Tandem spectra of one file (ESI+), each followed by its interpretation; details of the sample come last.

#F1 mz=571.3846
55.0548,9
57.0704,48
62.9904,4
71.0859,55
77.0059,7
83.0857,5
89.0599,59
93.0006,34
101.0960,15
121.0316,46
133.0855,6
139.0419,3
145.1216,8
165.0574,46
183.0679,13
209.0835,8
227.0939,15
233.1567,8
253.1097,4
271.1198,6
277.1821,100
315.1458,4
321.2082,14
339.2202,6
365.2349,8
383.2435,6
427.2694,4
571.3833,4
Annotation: Tentative composition C28H59O9S+. This ion alone may not settle the call. Confidence 0.75. Eluted at 19.3 min.
Peaks:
- m/z 55.0548 C4H7+
- m/z 57.0704 C4H9+
- m/z 71.0859 C5H11+
- m/z 77.0059 C2H5OS+
- m/z 83.0857 C6H11+
- m/z 89.0599 C4H9O2+
- m/z 93.0006 C2H5O2S+
- m/z 101.0960 C6H13O+
- m/z 121.0316 C4H9O2S+
- m/z 133.0855 C6H13O3+
- m/z 145.1216 C8H17O2+
- m/z 165.0574 C6H13O3S+
- m/z 183.0679 C6H15O4S+
- m/z 209.0835 C8H17O4S+
- m/z 227.0939 C8H19O5S+
- m/z 233.1567 C12H25O2S+
- m/z 271.1198 C10H23O6S+
- m/z 277.1821 C14H29O3S+
- m/z 321.2082 C16H33O4S+
- m/z 339.2202 C16H35O5S+
- m/z 365.2349 C18H37O5S+
- m/z 571.3833 C28H59O9S+ (precursor)

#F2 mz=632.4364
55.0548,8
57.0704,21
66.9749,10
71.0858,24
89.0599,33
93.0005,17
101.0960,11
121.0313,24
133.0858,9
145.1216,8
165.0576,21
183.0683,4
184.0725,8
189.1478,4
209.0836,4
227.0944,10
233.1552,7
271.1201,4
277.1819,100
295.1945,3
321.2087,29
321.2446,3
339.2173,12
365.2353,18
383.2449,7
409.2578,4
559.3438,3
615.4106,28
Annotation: Tentative composition C30H66NO10S+. Confidence 0.83. Eluted at 19.3 min.
Peaks:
- m/z 55.0548 C4H7+
- m/z 57.0704 C4H9+
- m/z 71.0858 C5H11+
- m/z 89.0599 C4H9O2+
- m/z 93.0005 C2H5O2S+
- m/z 101.0960 C6H13O+
- m/z 121.0313 C4H9O2S+
- m/z 133.0858 C6H13O3+
- m/z 145.1216 C8H17O2+
- m/z 165.0576 C6H13O3S+
- m/z 227.0944 C8H19O5S+
- m/z 321.2087 C16H33O4S+
- m/z 339.2173 C19H31O5+
- m/z 383.2449 C18H39O6S+
- m/z 615.4106 C30H63O10S+ (loss of NH3)

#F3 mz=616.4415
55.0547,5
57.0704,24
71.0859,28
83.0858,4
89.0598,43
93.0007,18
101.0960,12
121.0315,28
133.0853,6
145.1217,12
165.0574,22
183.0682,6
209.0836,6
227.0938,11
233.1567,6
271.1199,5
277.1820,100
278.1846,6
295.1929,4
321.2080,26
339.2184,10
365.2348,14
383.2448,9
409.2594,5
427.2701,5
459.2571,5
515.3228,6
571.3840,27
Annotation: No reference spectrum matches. No formula scored well. By mass alone: 101.0960 C6H13O+, 89.0598 C4H9O2+, 71.0859 C5H11+, 57.0704 C4H9+, 55.0547 C4H7+. Often a marker: 89.0598 (polyethylene glycol unit); isomers are possible. Eluted at 19.3 min.

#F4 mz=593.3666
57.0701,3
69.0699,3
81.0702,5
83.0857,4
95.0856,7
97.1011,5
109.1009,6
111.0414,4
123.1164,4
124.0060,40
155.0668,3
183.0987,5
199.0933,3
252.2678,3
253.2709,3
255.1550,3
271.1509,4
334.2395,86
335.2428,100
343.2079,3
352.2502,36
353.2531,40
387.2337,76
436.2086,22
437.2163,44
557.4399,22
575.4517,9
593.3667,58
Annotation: Tentative composition C28H58NaO9S+. This ion alone may not settle the call. Confidence 0.73. Eluted at 19.3 min.
Peaks:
- m/z 81.0702 C6H9+
- m/z 83.0857 C6H11+
- m/z 95.0856 C7H11+
- m/z 97.1011 C7H13+
- m/z 109.1009 C8H13+
- m/z 183.0987 C8H16NaO3+
- m/z 335.2428 C17H35O6+
- m/z 353.2531 C17H37O7+
- m/z 387.2337 C18H36NaO7+
- m/z 437.2163 C18H38NaO8S+
- m/z 593.3667 C28H58NaO9S+ (precursor)

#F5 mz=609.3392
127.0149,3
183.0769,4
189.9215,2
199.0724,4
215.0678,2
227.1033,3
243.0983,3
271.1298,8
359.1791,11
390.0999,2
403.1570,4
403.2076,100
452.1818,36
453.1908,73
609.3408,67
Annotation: Tentative composition C28H58KO9S+. This ion alone may not settle the call. Confidence 0.62. Eluted at 19.3 min.
Peaks:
- m/z 199.0724 C8H16KO3+
- m/z 271.1298 C12H24KO4+
- m/z 403.2076 C18H36KO7+
- m/z 453.1908 C18H38KO8S+
- m/z 609.3408 C28H58KO9S+ (precursor)

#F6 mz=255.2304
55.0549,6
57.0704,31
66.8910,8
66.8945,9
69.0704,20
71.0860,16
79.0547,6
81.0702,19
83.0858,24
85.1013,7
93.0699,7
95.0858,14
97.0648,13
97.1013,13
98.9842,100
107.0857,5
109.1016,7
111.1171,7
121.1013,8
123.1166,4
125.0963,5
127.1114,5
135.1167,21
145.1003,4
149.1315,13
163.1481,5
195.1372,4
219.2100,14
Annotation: Ion formula C16H31O2+; adduct and structure open. Class: Fatty Acyls. Confidence 1.00. Eluted at 19.3 min.
Peaks:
- m/z 55.0549 C4H7+
- m/z 57.0704 C4H9+
- m/z 69.0704 C5H9+
- m/z 71.0860 C5H11+
- m/z 79.0547 C6H7+
- m/z 81.0702 C6H9+
- m/z 83.0858 C6H11+
- m/z 85.1013 C6H13+
- m/z 93.0699 C7H9+
- m/z 95.0858 C7H11+
- m/z 97.0648 C6H9O+
- m/z 97.1013 C7H13+
- m/z 107.0857 C8H11+
- m/z 109.1016 C8H13+
- m/z 111.1171 C8H15+
- m/z 121.1013 C9H13+
- m/z 123.1166 C9H15+
- m/z 125.0963 C8H13O+
- m/z 127.1114 C8H15O+
- m/z 135.1167 C10H15+
- m/z 219.2100 C16H27+ (loss of 2 H2O)

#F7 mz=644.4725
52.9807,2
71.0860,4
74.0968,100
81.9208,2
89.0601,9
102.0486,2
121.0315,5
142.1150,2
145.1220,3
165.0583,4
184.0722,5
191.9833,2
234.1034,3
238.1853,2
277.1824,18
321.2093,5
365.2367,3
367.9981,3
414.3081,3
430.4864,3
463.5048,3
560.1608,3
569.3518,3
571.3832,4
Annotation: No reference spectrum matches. No formula scored well. By mass alone: 89.0601 C4H9O2+, 74.0968 C4H12N+. Eluted at 19.3 min.

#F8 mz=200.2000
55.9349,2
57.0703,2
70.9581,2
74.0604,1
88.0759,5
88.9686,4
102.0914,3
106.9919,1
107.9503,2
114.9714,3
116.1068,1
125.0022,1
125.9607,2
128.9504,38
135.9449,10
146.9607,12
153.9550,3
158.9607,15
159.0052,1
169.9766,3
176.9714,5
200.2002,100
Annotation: Tentative composition C12H26NO+. Eluted at 19.3 min.

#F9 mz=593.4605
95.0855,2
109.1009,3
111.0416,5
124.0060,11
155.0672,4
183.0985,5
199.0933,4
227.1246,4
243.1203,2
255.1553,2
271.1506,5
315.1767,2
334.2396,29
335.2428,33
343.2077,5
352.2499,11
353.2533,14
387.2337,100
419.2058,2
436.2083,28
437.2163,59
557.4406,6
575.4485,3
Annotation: Ion formula C32H66NO6S+; adduct and structure open. The selected precursor is its M+1 isotope peak. Eluted at 19.3 min.

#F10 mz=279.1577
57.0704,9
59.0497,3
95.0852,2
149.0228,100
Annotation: Ion C16H23O4+, likely [M+H]+ of C16H22O4; structure open. Class: Benzene and substituted derivatives. Confidence 0.98. Eluted at 19.3 min.
Structure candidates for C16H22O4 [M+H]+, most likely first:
- Dibutyl phthalate, CCCCOC(=O)c1ccccc1C(=O)OCCCC: 30%
- Diisobutyl phthalate, CC(C)COC(=O)c1ccccc1C(=O)OCC(C)C: 6%
- other: 64%
Peaks:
- m/z 57.0704 C4H9+
- m/z 149.0228 C8H5O3+

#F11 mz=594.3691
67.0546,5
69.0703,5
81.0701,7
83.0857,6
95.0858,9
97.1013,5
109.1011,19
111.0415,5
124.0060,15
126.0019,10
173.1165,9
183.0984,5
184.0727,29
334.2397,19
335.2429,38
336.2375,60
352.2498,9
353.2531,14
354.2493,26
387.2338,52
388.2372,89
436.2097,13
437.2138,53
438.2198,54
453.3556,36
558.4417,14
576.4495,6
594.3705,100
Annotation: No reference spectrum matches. No formula scored well. By mass alone: 109.1011 C8H13+, 97.1013 C7H13+, 95.0858 C7H11+, 83.0857 C6H11+, 81.0701 C6H9+, 69.0703 C5H9+, 67.0546 C5H7+. Eluted at 19.3 min.

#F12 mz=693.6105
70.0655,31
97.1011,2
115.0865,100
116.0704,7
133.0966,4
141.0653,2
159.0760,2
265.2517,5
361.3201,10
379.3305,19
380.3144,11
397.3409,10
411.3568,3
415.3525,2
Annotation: Ion C42H81N2O5+, likely [M+H]+ of C42H80N2O5; structure open. Class: Carboxylic acids and derivatives. Confidence 0.98. Eluted at 19.4 min.
Structure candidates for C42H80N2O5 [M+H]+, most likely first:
- CCCCCCCCCCCCCCCC(CC(=O)NC(CCCN)C(=O)O)OC(=O)CCCCCCCCCC1CC1CCCCCC: 24%
- CCCCCCCCCC=CCCCCCCCC(=O)OC(CCCCCCCCC)CCCCCCCC(=O)NC(CCCN)C(=O)O: 3%
- CCCCCCCCC=CCCCCCCCCC(=O)OC(CCCCCCCCCCCCCCC)CC(=O)NC(CCCN)C(=O)O (in silico): 3%
- other: 70%
Peaks:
- m/z 70.0655 C4H8N+
- m/z 115.0865 C5H11N2O+
- m/z 116.0704 C5H10NO2+
- m/z 133.0966 C5H13N2O2+
- m/z 265.2517 C18H33O+
- m/z 361.3201 C23H41N2O+
- m/z 379.3305 C23H43N2O2+
- m/z 380.3144 C23H42NO3+
- m/z 397.3409 C23H45N2O3+

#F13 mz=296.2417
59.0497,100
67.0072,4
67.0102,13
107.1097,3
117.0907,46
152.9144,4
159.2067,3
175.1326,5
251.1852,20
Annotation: Ion C14H34NO5+, likely [M+NH4]+ of C14H30O5; structure open. Confidence 0.70. Eluted at 19.4 min.
Structure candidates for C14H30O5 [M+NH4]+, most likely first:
- CCOCC(C)OCC(C)OCC(C)OCC(C)O: 27%
- 2-[2-[2-(2-ethoxypropoxy)propoxy]propoxy]propan-1-ol, CCOC(C)COC(C)COC(C)COC(C)CO: 8%
- CCOCCCOCCCOCCCOCCCO (in silico): 3%
- other: 62%
Peaks:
- m/z 59.0497 C3H7O+
- m/z 117.0907 C6H13O2+
- m/z 251.1852 C12H27O5+ (loss of C2H7N)

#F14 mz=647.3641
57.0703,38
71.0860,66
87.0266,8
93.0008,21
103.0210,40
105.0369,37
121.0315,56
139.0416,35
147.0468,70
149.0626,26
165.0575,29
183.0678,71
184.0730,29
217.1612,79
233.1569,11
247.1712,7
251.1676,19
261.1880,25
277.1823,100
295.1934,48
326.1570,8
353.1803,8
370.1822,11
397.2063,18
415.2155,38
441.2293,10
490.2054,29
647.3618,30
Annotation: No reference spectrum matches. No formula scored well. By mass alone: 71.0860 C5H11+, 57.0703 C4H9+. Eluted at 19.4 min.

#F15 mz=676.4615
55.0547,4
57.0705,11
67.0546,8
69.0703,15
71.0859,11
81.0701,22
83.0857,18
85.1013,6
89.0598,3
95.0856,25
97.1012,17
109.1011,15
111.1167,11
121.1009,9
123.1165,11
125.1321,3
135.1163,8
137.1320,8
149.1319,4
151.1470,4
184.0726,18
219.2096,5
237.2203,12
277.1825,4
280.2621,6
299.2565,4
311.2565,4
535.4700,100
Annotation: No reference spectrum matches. Ranked ion formulas (unconfirmed): C35H66NO11+ (score 0.17, explains 96%). By mass alone: 137.1320 C10H17+, 135.1163 C10H15+, 123.1165 C9H15+, 121.1009 C9H13+, 111.1167 C8H15+, 109.1011 C8H13+, 97.1012 C7H13+, 95.0856 C7H11+, 85.1013 C6H13+, 83.0857 C6H11+, 81.0701 C6H9+, 71.0859 C5H11+, 69.0703 C5H9+, 67.0546 C5H7+. Eluted at 19.4 min.

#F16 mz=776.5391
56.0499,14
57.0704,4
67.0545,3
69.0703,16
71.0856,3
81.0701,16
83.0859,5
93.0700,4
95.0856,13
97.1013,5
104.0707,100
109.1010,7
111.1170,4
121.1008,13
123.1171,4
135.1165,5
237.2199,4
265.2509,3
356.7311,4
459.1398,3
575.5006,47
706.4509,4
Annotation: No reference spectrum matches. No formula scored well. By mass alone: 135.1165 C10H15+, 121.1008 C9H13+, 109.1010 C8H13+, 104.0707 C4H10NO2+, 95.0856 C7H11+, 83.0859 C6H11+, 81.0701 C6H9+, 69.0703 C5H9+, 56.0499 C3H6N+. Eluted at 19.4 min.

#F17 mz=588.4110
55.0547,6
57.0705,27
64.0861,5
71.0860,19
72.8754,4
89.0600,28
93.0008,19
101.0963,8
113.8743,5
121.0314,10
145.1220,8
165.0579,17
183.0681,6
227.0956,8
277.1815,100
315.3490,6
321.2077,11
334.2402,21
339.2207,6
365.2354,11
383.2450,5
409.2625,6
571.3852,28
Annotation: Ion C28H62NO9S+, likely [M+NH4]+ of C28H58O9S; structure open. Confidence 0.73. Eluted at 19.4 min.
Structure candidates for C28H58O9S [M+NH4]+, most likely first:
- CCCCCCCCCCS(=O)(=O)CCOCCOCCOCCOCCOCCOCCOCCCC (in silico): 9%
- CCCCCCCCCCCCS(=O)(=O)OCCOCCOCCOCCOCCOCCOCCCC (in silico): 6%
- other: 85%
Peaks:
- m/z 55.0547 C4H7+
- m/z 57.0705 C4H9+
- m/z 71.0860 C5H11+
- m/z 89.0600 C4H9O2+
- m/z 93.0008 C2H5O2S+
- m/z 101.0963 C6H13O+
- m/z 121.0314 C4H9O2S+
- m/z 145.1220 C8H17O2+
- m/z 165.0579 C6H13O3S+
- m/z 183.0681 C6H15O4S+
- m/z 339.2207 C16H35O5S+
- m/z 383.2450 C18H39O6S+
- m/z 571.3852 C28H59O9S+ (loss of NH3)

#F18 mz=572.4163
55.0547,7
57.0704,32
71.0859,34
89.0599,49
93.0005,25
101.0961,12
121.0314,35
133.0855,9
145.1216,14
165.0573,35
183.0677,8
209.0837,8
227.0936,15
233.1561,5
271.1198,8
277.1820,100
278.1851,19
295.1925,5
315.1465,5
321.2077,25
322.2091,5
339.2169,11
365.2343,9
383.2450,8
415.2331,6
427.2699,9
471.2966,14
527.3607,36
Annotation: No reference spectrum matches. No formula scored well. Neutral losses: C2H7N to 527.3607. By mass alone: 133.0855 C6H13O3+, 101.0961 C6H13O+, 89.0599 C4H9O2+, 71.0859 C5H11+, 57.0704 C4H9+, 55.0547 C4H7+. Often a marker: 89.0599 (polyethylene glycol unit); isomers are possible. Eluted at 19.4 min.

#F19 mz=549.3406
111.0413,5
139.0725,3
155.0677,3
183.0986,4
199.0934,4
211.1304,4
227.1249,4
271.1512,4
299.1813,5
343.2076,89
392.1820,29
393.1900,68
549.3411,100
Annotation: Ion C26H54NaO8S+, likely [M+Na]+ of C26H54O8S; structure open. This ion alone may not settle the call. Confidence 0.71. Eluted at 19.4 min.
Peaks:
- m/z 111.0413 C4H8NaO2+
- m/z 183.0986 C8H16NaO3+
- m/z 199.0934 C8H16NaO4+
- m/z 211.1304 C10H20NaO3+
- m/z 227.1249 C10H20NaO4+
- m/z 343.2076 C16H32NaO6+
- m/z 393.1900 C16H34NaO7S+
- m/z 549.3411 C26H54NaO8S+ (precursor)

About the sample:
Organism: Loktanella acticola
Acquired on: Q Exactive Plus
Preparation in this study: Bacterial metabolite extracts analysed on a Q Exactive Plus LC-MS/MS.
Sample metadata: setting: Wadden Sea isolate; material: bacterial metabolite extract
Dataset: microbeMASST submission MPI Bremen
